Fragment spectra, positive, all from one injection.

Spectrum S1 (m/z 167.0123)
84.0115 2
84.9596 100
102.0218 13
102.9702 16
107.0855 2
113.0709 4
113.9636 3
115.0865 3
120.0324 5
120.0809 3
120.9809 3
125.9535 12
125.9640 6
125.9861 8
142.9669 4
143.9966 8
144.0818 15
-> Likely calcium adduct ion: CaC5H7N2O2+. Confidence 0.60. RT = 264 s

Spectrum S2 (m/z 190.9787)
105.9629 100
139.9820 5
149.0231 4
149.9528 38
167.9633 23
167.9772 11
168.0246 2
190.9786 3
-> Likely inorganic or metal-containing ion. Confidence 0.80. RT = 262 s

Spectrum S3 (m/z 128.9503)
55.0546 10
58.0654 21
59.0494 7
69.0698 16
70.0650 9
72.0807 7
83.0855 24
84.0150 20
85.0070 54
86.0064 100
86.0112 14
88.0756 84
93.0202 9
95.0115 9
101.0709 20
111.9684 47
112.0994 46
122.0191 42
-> No confident match or formula. RT = 265 s

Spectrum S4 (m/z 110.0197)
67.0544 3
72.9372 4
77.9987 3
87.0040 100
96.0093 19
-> Likely magnesium adduct ion: MgC2H4N3O+. A better scan would help confirm this. Confidence 0.90. RT = 293 s

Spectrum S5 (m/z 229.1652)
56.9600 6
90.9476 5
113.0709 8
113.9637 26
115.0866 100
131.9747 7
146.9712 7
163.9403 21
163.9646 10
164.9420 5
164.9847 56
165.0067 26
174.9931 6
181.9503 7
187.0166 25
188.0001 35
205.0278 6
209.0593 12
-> The ion is C10H21N4O2+. RT = 295 s

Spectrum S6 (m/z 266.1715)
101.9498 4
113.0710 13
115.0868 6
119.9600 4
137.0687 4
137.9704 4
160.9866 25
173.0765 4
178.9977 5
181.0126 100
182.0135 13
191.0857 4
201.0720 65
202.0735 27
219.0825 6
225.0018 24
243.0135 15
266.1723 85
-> The ion is C13H25NNaO3+. Another ion of the same compound would help confirm this. Some main peaks are unassigned, so the spectrum may be mixed. RT = 291 s

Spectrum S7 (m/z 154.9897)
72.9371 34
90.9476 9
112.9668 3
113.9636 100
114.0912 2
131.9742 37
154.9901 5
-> Likely inorganic or metal-containing ion. Confidence 0.80. RT = 282 s

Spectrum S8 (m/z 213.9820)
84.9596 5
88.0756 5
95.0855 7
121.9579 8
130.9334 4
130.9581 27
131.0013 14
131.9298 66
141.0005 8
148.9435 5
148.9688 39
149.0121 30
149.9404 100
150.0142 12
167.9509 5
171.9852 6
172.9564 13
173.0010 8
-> Likely inorganic or metal-containing ion. Confidence 0.80. RT = 296 s

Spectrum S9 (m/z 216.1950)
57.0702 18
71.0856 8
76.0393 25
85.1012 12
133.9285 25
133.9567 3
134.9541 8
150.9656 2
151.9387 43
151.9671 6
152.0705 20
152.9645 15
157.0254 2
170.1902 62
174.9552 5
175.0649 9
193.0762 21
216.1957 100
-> Likely formula C12H25NO2 ([M+H]+, ion C12H26NO2+). RT = 286 s

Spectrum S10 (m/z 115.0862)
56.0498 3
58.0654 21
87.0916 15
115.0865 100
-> Likely formula C5H10N2O ([M+H]+, ion C5H11N2O+). Confidence 0.90. RT = 276 s.
Candidates for C5H10N2O [M+H]+, with the chance of each: 0.34 1,3-Dimethyl-2-imidazolidinone, CN1CCN(C)C1=O | 0.07 1-methylpiperazin-2-one, CN1CCNCC1=O | 0.59 not listed
Assigned peaks: 115.0865: C5H11N2O+ (precursor) | 87.0916: C4H11N2+ (CO lost) | 58.0654: C3H8N+ (C2H3NO lost) | 56.0498: C3H6N+ (C2H5NO lost)

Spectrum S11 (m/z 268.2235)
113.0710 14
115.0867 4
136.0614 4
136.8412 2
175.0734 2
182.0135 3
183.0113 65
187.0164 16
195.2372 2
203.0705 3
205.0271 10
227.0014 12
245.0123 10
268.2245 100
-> Unassigned. RT = 280 s

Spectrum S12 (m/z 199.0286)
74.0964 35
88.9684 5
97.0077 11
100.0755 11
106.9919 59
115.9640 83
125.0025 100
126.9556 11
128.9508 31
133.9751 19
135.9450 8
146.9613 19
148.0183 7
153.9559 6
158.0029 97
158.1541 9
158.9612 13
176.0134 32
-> Likely inorganic or metal-containing ion. A better scan would help confirm this. Confidence 0.78. RT = 299 s

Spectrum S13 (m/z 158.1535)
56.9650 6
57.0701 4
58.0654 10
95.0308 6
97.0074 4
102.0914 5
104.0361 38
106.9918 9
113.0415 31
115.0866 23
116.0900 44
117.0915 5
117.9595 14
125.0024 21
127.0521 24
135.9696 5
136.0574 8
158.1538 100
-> Best ion formula, uncertain: C9H20NO+. Some main peaks are unassigned, so the spectrum may be mixed. RT = 288 s

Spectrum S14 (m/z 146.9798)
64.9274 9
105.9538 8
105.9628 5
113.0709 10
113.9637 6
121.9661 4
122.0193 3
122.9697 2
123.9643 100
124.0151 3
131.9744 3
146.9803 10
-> Likely inorganic or metal-containing ion. Confidence 0.80. RT = 270 s

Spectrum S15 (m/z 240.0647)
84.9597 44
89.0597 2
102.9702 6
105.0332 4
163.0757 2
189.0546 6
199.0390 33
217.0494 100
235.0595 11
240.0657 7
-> Likely calcium adduct ion: CaC8H14N3O3+. Confidence 0.84. RT = 289 s

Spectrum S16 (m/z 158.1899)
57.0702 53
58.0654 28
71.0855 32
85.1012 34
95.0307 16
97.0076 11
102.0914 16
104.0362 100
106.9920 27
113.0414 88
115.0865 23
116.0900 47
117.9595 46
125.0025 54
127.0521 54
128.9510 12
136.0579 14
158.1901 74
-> Likely formula C10H23N ([M+H]+, ion C10H24N+). RT = 281 s

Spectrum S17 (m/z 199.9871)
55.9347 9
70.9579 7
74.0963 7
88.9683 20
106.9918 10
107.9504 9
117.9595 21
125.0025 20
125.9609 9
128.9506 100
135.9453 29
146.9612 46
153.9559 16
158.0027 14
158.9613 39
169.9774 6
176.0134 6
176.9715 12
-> Likely inorganic or metal-containing ion. Confidence 0.80. RT = 290 s

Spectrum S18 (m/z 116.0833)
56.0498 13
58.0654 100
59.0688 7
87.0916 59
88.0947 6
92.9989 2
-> Fragments with one fitting formula: 58.0654 C3H8N+, 56.0498 C3H6N+. RT = 287 s

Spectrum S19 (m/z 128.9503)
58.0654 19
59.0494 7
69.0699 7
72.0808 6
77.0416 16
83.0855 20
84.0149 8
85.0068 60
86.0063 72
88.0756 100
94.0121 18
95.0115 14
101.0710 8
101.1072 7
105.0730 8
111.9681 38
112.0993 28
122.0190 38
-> No annotation. RT = 298 s

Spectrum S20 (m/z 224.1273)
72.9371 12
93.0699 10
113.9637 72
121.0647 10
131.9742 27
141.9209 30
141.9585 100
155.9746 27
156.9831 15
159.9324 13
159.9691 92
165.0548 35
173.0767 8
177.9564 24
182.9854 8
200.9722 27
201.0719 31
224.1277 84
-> The ion is C12H18NO3+. A better scan would help confirm this. Some main peaks are unassigned, so the spectrum may be mixed. RT = 269 s

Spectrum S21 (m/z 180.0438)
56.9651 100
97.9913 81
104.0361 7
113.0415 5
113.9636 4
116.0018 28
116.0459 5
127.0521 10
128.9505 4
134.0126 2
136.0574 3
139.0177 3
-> Likely calcium adduct ion: CaC6H10N3O+. Confidence 0.94. RT = 286 s

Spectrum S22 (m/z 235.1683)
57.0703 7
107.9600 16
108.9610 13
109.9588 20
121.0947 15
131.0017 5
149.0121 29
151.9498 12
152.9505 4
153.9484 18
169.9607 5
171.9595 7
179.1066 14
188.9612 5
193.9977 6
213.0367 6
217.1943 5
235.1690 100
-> Best ion formula, uncertain: C15H23O2+. RT = 284 s

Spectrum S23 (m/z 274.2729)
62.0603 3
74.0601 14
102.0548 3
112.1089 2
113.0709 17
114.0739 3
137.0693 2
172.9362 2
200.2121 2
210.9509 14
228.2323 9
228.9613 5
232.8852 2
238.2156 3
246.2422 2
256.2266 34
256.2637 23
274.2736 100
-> The ion is C16H36NO2+. A better scan would help confirm this. RT = 300 s

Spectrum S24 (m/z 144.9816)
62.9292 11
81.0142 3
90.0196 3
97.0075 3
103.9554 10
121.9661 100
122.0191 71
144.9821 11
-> Likely inorganic or metal-containing ion. Confidence 0.80. RT = 287 s

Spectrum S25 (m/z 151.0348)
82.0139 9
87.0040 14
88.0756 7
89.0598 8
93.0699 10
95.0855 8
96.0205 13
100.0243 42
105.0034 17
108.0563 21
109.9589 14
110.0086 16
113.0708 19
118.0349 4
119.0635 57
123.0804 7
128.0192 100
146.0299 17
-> Unknown. RT = 272 s

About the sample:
Acquired on: Q Exactive
Run type: blank
Method: LC-MS/MS, Q Exactive, DDA
Project: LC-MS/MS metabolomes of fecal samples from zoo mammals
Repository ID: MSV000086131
